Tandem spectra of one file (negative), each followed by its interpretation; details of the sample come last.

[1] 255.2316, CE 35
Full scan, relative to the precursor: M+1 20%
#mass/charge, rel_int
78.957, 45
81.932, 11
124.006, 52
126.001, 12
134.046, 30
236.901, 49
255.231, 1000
Best ion formula, uncertain: C16H31O2-. A better scan would help confirm this. Observed at 531 s.

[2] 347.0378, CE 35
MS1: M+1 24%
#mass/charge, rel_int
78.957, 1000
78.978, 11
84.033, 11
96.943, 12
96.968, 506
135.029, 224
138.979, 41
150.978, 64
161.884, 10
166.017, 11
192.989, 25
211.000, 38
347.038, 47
Best ion formula, uncertain: C10H12N4O8P-. A better scan would help confirm this. Much of the strong signal is not assigned to this ion. Observed at 528 s.

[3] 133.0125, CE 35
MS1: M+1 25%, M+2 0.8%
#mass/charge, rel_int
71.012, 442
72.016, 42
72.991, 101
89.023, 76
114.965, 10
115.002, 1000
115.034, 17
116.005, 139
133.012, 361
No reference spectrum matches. No confident formula. Neutral losses: H2O to 115.002, C2H4O2 to 72.991. Observed at 534 s.

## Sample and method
Species: Mus musculus
Mass spectrometer: Thermo Q Exactive Orbitrap
Preparation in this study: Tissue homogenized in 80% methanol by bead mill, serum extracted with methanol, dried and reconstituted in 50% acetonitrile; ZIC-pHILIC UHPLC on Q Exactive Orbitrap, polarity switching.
Material: fetal brain
Treatment: 13C-glucose infusion of dam for 3 hours
Genotype: wild type dam
Time: embryonic day 12
Health: normal pregnancy (euglycemic)
Title: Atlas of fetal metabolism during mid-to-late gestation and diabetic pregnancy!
